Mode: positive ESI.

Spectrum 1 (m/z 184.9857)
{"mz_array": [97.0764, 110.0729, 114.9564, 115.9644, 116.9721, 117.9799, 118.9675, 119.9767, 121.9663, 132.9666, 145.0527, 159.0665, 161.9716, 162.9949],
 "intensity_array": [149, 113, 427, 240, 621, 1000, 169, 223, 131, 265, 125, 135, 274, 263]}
Reads as inorganic or metal-containing ion. Estimated probability 0.80. tR 405 s.

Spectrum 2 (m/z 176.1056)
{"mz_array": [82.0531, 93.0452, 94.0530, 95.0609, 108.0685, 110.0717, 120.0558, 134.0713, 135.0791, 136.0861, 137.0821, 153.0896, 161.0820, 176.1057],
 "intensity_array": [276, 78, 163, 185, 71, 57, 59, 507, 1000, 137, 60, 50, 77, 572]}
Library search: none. No formula scored well. Small ions: 134.0713 C7H8N3+, 120.0558 C6H6N3+. tR 406 s.

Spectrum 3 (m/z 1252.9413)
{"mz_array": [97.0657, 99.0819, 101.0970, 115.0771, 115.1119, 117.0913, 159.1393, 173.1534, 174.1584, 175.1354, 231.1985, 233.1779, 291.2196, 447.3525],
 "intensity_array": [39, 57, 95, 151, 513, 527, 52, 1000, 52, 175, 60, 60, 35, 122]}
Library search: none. No formula scored well. Small ions: 117.0913 C6H13O2+, 115.1119 C7H15O+. tR 407 s.

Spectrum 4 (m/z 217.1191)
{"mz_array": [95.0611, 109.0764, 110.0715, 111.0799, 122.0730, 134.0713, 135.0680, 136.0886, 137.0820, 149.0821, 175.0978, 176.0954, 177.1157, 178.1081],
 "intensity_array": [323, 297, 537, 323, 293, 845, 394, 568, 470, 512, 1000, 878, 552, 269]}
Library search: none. No formula scored well. Small ions: 134.0713 C7H8N3+, 110.0715 C5H8N3+, 109.0764 C6H9N2+, 95.0611 C5H7N2+. tR 410 s.

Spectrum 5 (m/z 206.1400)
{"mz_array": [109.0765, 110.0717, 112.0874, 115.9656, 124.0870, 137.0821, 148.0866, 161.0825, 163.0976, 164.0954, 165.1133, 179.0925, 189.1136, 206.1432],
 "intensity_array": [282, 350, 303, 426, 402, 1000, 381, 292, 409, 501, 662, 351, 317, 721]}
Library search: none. No formula scored well. Neutral losses: NH3 to 189.1136, C2H7N to 161.0825. Small ions: 161.0825 C8H9N4+, 148.0866 C8H10N3+, 137.0821 C6H9N4+, 124.0870 C6H10N3+, 109.0765 C6H9N2+. tR 410 s.

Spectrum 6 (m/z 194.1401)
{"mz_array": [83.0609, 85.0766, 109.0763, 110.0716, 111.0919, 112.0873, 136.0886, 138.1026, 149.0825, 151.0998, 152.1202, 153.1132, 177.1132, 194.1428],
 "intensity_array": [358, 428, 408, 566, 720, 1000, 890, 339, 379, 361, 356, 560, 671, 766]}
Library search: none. No formula scored well. Neutral losses: NH3 to 177.1132, C2H7N to 149.0825. Small ions: 153.1132 C7H13N4+, 149.0825 C7H9N4+, 138.1026 C7H12N3+, 111.0919 C6H11N2+, 109.0763 C6H9N2+, 85.0766 C4H9N2+, 83.0609 C4H7N2+. tR 411 s.

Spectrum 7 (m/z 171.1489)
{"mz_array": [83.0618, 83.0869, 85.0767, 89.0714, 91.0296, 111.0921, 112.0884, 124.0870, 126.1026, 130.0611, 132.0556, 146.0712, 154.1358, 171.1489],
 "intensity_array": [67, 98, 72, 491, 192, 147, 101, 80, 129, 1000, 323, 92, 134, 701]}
Ion formula probably C9H19N2O+. A better scan would help confirm this. tR 411 s.

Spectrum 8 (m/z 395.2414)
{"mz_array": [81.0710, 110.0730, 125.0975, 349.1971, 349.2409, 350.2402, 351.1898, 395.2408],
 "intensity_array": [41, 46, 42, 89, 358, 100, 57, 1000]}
Ion formula probably C22H35O6+. A better scan would help confirm this. tR 412 s.

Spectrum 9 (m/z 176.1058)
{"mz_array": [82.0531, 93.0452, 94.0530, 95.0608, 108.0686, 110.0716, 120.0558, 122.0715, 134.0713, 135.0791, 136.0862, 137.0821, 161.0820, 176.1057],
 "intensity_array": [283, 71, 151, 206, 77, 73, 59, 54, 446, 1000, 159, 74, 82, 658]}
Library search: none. No formula scored well. Small ions: 134.0713 C7H8N3+, 122.0715 C6H8N3+, 120.0558 C6H6N3+. tR 412 s.

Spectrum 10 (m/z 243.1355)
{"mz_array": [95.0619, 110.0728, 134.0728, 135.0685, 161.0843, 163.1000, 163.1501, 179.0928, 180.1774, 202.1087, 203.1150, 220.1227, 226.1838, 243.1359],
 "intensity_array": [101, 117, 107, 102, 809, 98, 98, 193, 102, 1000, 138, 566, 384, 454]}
Composition C12H15N6+; not identified further. This ion alone may not settle the call. Some main peaks are unassigned, so the spectrum may be mixed. tR 412 s.

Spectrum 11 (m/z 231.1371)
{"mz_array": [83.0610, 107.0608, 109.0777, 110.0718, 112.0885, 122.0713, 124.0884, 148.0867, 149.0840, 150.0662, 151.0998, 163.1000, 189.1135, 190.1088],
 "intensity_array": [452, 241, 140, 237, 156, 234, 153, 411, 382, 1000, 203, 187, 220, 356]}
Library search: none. No formula scored well. Small ions: 122.0713 C6H8N3+, 83.0610 C4H7N2+. tR 414 s.

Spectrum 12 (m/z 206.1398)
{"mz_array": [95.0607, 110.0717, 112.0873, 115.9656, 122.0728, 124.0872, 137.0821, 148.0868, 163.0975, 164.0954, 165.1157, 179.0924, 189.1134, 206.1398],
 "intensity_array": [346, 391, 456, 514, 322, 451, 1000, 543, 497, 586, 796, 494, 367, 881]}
Ion formula probably C10H16N5+. tR 415 s.

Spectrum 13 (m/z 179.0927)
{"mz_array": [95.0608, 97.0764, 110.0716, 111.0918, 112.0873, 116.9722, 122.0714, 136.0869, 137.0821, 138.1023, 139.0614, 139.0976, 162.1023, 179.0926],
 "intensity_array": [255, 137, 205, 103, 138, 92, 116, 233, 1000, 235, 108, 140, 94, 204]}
C8H11N4O+; most likely C8H10N4O as [M+H]+. No structure assigned. Estimated probability 0.83. tR 416 s.
Peak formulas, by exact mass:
- 95.0608 = C5H7N2+ (loss of C3H4N2O)
- 97.0764 = C5H9N2+ (loss of C3H2N2O)
- 110.0716 = C5H8N3+ (loss of C3H3NO)
- 111.0918 = C6H11N2+ (loss of C2N2O)
- 112.0873 = C5H10N3+ (loss of C3HNO)
- 122.0714 = C6H8N3+ (loss of C2H3NO)
- 136.0869 = C7H10N3+ (loss of HNCO)
- 137.0821 = C6H9N4+ (loss of C2H2O)
- 139.0614 = C5H7N4O+ (loss of C3H4)
- 179.0926 = precursor

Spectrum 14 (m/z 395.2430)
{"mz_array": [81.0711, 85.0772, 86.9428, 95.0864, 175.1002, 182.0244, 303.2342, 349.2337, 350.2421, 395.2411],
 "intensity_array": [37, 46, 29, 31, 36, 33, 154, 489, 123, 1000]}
Ion formula probably C22H35O6+. A better scan would help confirm this. tR 417 s.

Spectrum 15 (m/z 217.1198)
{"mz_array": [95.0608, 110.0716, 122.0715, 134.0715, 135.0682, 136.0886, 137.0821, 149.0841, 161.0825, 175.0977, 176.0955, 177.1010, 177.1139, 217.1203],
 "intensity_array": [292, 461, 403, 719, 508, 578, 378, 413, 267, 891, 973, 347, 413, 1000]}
Ion formula probably C10H13N6+. A better scan would help confirm this. tR 417 s.

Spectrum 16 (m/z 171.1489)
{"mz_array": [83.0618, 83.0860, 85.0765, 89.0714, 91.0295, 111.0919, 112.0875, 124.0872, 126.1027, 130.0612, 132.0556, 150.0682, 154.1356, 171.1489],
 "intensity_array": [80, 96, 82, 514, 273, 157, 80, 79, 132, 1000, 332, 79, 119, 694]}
Ion formula probably C9H19N2O+. A better scan would help confirm this. tR 418 s.

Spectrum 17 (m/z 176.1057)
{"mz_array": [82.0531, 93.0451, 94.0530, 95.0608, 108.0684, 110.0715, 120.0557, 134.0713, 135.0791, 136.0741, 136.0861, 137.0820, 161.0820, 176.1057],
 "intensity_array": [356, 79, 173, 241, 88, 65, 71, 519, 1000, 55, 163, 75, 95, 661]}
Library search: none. No formula scored well. Small ions: 134.0713 C7H8N3+, 120.0557 C6H6N3+, 110.0715 C5H8N3+. tR 418 s.

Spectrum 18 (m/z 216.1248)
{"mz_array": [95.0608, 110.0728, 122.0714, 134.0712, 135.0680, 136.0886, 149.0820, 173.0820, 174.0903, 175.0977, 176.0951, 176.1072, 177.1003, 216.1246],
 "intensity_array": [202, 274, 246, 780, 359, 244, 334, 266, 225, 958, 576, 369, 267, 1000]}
Composition C11H14N5+; not identified further. A better scan would help confirm this. tR 418 s.

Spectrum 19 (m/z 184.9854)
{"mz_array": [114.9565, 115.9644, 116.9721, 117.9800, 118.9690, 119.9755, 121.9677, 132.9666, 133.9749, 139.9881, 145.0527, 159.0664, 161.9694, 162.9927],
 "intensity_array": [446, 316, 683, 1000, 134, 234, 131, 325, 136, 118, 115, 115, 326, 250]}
Reads as inorganic or metal-containing ion. Estimated probability 0.80. tR 419 s.

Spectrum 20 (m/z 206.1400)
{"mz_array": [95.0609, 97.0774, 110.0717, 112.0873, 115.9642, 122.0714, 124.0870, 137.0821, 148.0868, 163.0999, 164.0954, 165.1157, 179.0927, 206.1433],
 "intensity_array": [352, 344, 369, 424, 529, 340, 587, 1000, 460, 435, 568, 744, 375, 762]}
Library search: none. No formula scored well. Small ions: 148.0868 C8H10N3+, 137.0821 C6H9N4+, 124.0870 C6H10N3+, 122.0714 C6H8N3+, 95.0609 C5H7N2+. tR 422 s.

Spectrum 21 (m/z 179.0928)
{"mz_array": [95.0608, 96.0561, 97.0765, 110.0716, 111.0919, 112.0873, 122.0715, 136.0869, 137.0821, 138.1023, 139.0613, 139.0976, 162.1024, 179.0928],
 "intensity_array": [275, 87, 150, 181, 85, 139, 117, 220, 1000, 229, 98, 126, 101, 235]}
C8H11N4O+; most likely C8H10N4O as [M+H]+. No structure assigned. Estimated probability 0.83. tR 423 s.
Peak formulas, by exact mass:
- 95.0608 = C5H7N2+ (loss of C3H4N2O)
- 96.0561 = C4H6N3+ (loss of C4H5NO)
- 97.0765 = C5H9N2+ (loss of C3H2N2O)
- 110.0716 = C5H8N3+ (loss of C3H3NO)
- 111.0919 = C6H11N2+ (loss of C2N2O)
- 112.0873 = C5H10N3+ (loss of C3HNO)
- 122.0715 = C6H8N3+ (loss of C2H3NO)
- 136.0869 = C7H10N3+ (loss of HNCO)
- 137.0821 = C6H9N4+ (loss of C2H2O)
- 139.0613 = C5H7N4O+ (loss of C3H4)
- 179.0928 = precursor

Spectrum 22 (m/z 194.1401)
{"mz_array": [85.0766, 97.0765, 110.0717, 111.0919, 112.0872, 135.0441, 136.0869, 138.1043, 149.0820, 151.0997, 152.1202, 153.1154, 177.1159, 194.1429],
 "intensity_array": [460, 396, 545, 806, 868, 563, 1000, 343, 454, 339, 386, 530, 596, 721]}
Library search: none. Ranked ion formulas (unconfirmed): C9H16N5+ (score 0.70, explains 58%). If right, neutral C9H15N5, [M+H]+. Assuming C9H16N5+: fragment formulas: 149.0820 C7H9N4+, 136.0869 C7H10N3+, 112.0872 C5H10N3+, 111.0919 C6H11N2+, 110.0717 C5H8N3+, 97.0765 C5H9N2+, 85.0766 C4H9N2+. Neutral losses: C2H7N to 149.0820. tR 423 s.

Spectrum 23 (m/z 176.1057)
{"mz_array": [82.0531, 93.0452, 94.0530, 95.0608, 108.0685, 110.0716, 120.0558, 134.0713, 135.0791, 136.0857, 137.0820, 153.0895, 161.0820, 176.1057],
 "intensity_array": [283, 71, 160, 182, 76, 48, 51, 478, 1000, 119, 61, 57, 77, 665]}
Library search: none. No formula scored well. Small ions: 134.0713 C7H8N3+, 120.0558 C6H6N3+. tR 424 s.

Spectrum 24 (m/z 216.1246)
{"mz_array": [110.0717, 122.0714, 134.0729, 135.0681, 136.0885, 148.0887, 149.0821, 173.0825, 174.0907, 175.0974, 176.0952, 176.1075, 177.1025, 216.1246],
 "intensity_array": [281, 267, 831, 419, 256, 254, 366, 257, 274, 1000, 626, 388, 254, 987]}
Composition C11H14N5+; not identified further. A better scan would help confirm this. tR 425 s.

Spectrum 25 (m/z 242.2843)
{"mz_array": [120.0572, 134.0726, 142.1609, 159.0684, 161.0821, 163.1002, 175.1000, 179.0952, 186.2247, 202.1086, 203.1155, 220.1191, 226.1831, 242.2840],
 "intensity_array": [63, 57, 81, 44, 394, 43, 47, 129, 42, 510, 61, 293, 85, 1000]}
Ion formula probably C16H36N+. Some main peaks are unassigned, so the spectrum may be mixed. tR 426 s.

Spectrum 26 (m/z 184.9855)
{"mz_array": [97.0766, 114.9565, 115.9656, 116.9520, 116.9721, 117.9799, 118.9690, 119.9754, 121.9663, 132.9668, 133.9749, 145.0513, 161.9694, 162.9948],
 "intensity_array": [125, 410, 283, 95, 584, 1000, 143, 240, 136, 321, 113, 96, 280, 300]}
Reads as inorganic or metal-containing ion. Estimated probability 0.80. tR 427 s.

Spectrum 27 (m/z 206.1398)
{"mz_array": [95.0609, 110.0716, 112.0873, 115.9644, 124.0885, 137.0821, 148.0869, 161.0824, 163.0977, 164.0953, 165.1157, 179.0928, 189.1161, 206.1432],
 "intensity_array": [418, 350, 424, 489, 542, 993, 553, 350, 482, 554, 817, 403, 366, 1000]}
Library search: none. No formula scored well. Neutral losses: C2H7N to 161.0824. Small ions: 161.0824 C8H9N4+, 148.0869 C8H10N3+, 137.0821 C6H9N4+, 95.0609 C5H7N2+. tR 427 s.

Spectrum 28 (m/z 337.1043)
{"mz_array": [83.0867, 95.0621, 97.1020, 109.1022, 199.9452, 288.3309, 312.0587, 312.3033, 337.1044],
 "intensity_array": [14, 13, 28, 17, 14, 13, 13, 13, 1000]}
Ion formula probably C18H18NaO5+. tR 429 s.

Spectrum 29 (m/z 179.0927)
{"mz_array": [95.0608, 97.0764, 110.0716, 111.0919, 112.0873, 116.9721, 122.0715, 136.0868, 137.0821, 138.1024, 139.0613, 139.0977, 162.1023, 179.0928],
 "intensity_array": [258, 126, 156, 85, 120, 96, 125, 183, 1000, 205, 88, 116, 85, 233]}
C8H11N4O+; most likely C8H10N4O as [M+H]+. No structure assigned. Estimated probability 0.83. tR 429 s.
Peak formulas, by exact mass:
- 95.0608 = C5H7N2+ (loss of C3H4N2O)
- 97.0764 = C5H9N2+ (loss of C3H2N2O)
- 110.0716 = C5H8N3+ (loss of C3H3NO)
- 111.0919 = C6H11N2+ (loss of C2N2O)
- 112.0873 = C5H10N3+ (loss of C3HNO)
- 122.0715 = C6H8N3+ (loss of C2H3NO)
- 136.0868 = C7H10N3+ (loss of HNCO)
- 137.0821 = C6H9N4+ (loss of C2H2O)
- 139.0613 = C5H7N4O+ (loss of C3H4)
- 179.0928 = precursor

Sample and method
Species: Homo sapiens
MS platform: Q Exactive
Preparation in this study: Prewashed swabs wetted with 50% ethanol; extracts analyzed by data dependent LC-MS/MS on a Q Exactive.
Material: skin and surface swab
Extract: 50% ethanol swab
Title: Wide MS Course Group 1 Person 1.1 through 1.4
